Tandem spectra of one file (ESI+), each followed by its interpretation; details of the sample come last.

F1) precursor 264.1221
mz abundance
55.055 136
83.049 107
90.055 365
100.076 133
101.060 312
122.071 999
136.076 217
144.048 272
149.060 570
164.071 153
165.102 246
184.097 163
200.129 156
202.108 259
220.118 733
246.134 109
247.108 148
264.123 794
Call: Fragments with one fitting formula: 136.076 C8H10NO+, 122.071 C6H8N3+, 101.060 C5H9O2+, 100.076 C5H10NO+, 90.055 C3H8NO2+, 83.049 C5H7O+, 55.055 C4H7+. Possible markers: 136.076 (tyrosine immonium). It comes off at 0.6 min.

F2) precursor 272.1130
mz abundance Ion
70.065 65 C4H8N+
84.081 52 C5H10N+
84.960 62
87.044 128 C4H7O2+
97.065 52 C6H9O+
100.076 51 C5H10NO+
101.060 85 C5H9O2+
110.060 143 C6H8NO+
111.044 58 C6H7O2+
151.076 64 C9H11O2+
156.066 999 C7H10NO3+
157.069 87
172.061 78 C7H10NO4+
179.071 53 C10H11O3+
208.097 90 C11H14NO3+
239.091 55
248.901 74
272.113 53 C12H18NO6+ (precursor)
Call: Likely formula C12H17NO6 ([M+H]+, ion C12H18NO6+). Estimated probability 0.78. It comes off at 1.3 min.

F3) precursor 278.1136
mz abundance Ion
77.984 56
80.948 59
81.034 58 C5H5O+
84.081 60 C5H10N+
91.888 62
101.060 75 C5H9O2+
141.066 171 C6H9N2O2+
149.024 115 C8H5O3+
149.096 62 C10H13O+
183.065 68 C9H11O4+
207.138 111
231.017 64
232.107 79 C12H14N3O2+
256.846 65
260.103 700 C13H14N3O3+
261.107 104
261.123 113
278.113 999 C13H16N3O4+ (precursor)
Call: Likely formula C13H15N3O4 ([M+H]+, ion C13H16N3O4+). Estimated probability 0.79. It comes off at 1.8 min.
Possible structures for C13H15N3O4 [M+H]+ (probability): CC(C)CCc1cc(C(=O)O)nc2nc(O)[nH]c(=O)c12 (0.28); something else (0.72)

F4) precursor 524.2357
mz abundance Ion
70.065 184
72.081 203
84.081 272
85.029 112 C4H5O2+
86.097 277
91.888 88
91.890 86
94.086 80
110.071 101
153.055 99 C8H9O3+
185.081 999 C9H13O4+
195.102 796 C11H15O3+
209.082 107 C11H13O4+
213.139 81
233.007 80
281.100 109
304.362 80
325.729 94
Call: Best ion formula, uncertain: C22H38NO13+. This scan alone may not settle the call. Estimated probability 0.83. It comes off at 2.3 min.

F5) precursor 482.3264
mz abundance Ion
64.978 159
81.070 130 C6H9+
89.060 125
90.977 136
91.888 116
93.070 109 C7H9+
95.086 103 C7H11+
109.065 128 C7H9O+
110.060 286 C6H8NO+
145.101 485 C11H13+
149.133 205 C11H17+
199.148 169 C15H19+
215.179 123 C16H23+
309.257 999 C23H33+
310.261 300
337.252 164 C24H33O+
355.263 307 C24H35O2+
373.275 138 C24H37O3+
Call: Likely formula C30H43NO4 ([M+H]+, ion C30H44NO4+). Likely class: Steroids and steroid derivatives. Estimated probability 0.73. It comes off at 5.2 min.
Possible structures for C30H43NO4 [M+H]+ (probability): CC(CCC(=O)Nc1ccccc1O)C1CCC2C3CCC4CC(O)CCC4(C)C3CC(=O)C12C (in silico) (0.07); CC(CCC(=O)Nc1ccc(O)cc1)C1CCC2C3CCC4CC(O)CCC4(C)C3CC(=O)C12C (in silico) (0.06); something else (0.87)

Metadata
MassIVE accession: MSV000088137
